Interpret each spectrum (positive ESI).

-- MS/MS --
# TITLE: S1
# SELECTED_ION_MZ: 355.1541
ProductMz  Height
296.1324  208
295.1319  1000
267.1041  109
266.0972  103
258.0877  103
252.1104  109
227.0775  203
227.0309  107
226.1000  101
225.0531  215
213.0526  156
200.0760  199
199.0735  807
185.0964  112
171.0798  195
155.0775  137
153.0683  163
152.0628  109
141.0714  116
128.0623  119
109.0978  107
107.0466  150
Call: Neutral losses: C2H4O2 to 295.1319. No formula scored well. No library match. Eluted at 4.9 min.

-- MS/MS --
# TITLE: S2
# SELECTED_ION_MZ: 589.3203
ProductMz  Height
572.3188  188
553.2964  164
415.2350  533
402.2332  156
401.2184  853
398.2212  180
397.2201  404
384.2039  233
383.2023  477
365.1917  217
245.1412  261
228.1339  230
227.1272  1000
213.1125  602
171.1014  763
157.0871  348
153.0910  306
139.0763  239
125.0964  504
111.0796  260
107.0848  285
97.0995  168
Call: Ion formula probably C29H49O12+. Eluted at 4.9 min.
Annotated peaks: m/z 572.3188 C29H48O11+• | m/z 415.2350 C21H35O8+ | m/z 401.2184 C20H33O8+ | m/z 397.2201 C21H33O7+ | m/z 227.1272 C12H19O4+ | m/z 213.1125 C11H17O4+ | m/z 171.1014 C9H15O3+ | m/z 153.0910 C9H13O2+ | m/z 139.0763 C8H11O2+ | m/z 125.0964 C8H13O+ | m/z 111.0796 C7H11O+ | m/z 107.0848 C8H11+

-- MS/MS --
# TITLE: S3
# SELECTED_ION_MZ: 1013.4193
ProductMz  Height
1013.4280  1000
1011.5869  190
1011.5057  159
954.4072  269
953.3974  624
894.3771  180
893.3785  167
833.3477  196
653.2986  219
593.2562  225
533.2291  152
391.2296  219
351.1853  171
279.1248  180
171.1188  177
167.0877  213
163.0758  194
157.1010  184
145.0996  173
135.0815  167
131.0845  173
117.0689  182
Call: Neutral losses: C2H4O2 to 953.3974. Small ions: 157.1010 C12H13+. No formula scored well. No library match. Eluted at 5.2 min.

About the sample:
Source given for the study: Homo sapiens
Mass spectrometer: maXis
Study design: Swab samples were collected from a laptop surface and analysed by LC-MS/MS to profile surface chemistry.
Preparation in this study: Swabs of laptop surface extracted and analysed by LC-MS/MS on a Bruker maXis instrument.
Setting: laptop surface
Material: laptop surface swab
Dataset: laptop v3
Tags: Laptop
